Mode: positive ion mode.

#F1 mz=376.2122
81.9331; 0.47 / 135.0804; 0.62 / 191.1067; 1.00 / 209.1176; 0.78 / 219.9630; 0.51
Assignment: [M+NH4]+ of C21H26O5, probably Bisphenol A (2,3-dihydroxypropyl) glycidyl ether, CC(C)(c1ccc(OCC(O)CO)cc1)c1ccc(OCC2CO2)cc1. The spectrum may be mixed. Retention time: 297 s. Collision energy 30.

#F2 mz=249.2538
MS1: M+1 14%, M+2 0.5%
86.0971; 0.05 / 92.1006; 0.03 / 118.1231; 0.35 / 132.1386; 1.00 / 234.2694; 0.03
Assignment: Small ions: 132.1386 C7H18NO+, 118.1231 C6H16NO+. Retention time: 298 s. Collision energy 30.

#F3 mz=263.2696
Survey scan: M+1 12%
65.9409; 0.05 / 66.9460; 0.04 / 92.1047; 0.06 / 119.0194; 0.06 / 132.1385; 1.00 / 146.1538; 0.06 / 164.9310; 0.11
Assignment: C14H35N2O2+; most likely C7H17NO as [2M+H]+. No structure assigned. Another ion of the same compound would help confirm this. Retention time: 298 s. Collision energy 30.
Peaks:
  m/z 146.1538 C8H20NO+
  m/z 132.1385 C7H18NO+

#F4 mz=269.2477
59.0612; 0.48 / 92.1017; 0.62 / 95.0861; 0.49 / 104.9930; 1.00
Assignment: Composition C17H33O2+; not identified further. A better scan would help confirm this. Some main peaks are unassigned, so the spectrum may be mixed. The spectrum may be mixed. Retention time: 300 s. Collision energy 30.

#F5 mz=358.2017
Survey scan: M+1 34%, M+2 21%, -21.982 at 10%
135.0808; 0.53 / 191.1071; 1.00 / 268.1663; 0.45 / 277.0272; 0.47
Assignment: Likely Bisphenol A diglycidyl ether, CC(C)(c1ccc(OCC2CO2)cc1)c1ccc(OCC2CO2)cc1 or a close isomer (C21H24O4, [M+NH4]+). Class: Benzene and substituted derivatives. Retention time: 300 s. Collision energy 30.
Chance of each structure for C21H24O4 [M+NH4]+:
  0.41 Bisphenol A diglycidyl ether, CC(C)(c1ccc(OCC2CO2)cc1)c1ccc(OCC2CO2)cc1
  0.04 CC(C)(c1ccc(OCC2CO2)cc1)c1ccc(C2COOC2)cc1
  0.55 none of these
Peaks:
  m/z 191.1071 C12H15O2+
  m/z 135.0808 C9H11O+

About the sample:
Species: Homo sapiens
MS platform: Thermo Q Exactive Orbitrap
Strain: A375
Material: melanoma cells
Method: positive ion mode, C18 reversed phase
Extract: methanol
Sample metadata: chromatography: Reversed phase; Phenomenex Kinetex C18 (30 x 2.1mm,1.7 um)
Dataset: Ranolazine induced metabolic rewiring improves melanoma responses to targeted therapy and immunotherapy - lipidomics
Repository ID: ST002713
